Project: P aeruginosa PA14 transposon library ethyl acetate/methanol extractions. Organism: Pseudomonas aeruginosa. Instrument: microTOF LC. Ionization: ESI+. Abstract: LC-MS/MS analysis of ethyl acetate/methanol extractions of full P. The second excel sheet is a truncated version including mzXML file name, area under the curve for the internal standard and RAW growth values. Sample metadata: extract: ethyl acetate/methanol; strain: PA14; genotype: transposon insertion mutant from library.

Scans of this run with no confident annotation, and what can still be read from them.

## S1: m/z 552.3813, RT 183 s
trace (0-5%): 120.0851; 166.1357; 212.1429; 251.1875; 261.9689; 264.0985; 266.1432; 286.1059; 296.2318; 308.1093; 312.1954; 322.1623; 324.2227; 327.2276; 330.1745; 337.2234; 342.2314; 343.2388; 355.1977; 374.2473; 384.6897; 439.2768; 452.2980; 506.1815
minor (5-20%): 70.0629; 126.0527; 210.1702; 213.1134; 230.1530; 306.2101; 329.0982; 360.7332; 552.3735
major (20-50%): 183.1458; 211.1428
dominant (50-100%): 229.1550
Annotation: Best ion formula, uncertain: C28H50N5O6+. A better scan would help confirm this.
Peaks: m/z 210.1702 C10H20N5+ | m/z 211.1428 C11H19N2O2+ | m/z 212.1429 C15H18N+ | m/z 229.1550 C11H21N2O3+ | m/z 230.1530 C15H20NO+ | m/z 306.2101 C12H28N5O4+ | m/z 324.2227 C12H30N5O5+ | m/z 355.1977 C16H27N4O5+ (loss of C12H23NO) | m/z 552.3735 precursor
Ranked candidates for C28H49N5O6 [M+H]+: CCC(C)C(N)C(=O)N1CCCC1C(=O)NC(C(=O)N1CCCC1C(=O)NC(C(=O)O)C(C)CC)C(C)CC (in silico), p=0.08 | CC(C)CC(N)C(=O)N1CCCC1C(=O)NC(CC(C)C)C(=O)N1CCCC1C(=O)NC(CC(C)C)C(=O)O, p=0.03 | not listed, p=0.89

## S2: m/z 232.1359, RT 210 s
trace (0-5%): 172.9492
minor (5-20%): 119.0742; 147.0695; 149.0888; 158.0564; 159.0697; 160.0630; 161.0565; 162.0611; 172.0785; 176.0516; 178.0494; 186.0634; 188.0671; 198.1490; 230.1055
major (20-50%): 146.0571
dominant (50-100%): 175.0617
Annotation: Ion C14H18NO2+, likely [M+H]+ of C14H17NO2; structure open. A better scan would help confirm this.

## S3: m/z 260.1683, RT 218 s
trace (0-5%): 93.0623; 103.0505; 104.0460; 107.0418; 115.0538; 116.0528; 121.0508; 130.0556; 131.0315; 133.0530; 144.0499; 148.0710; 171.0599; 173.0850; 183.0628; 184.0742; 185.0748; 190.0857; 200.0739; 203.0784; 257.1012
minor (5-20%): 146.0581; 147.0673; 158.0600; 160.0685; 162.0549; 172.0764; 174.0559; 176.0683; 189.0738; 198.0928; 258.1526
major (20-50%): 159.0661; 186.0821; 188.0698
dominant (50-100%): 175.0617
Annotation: Reads as calcium adduct ion (CaC15H26N+).
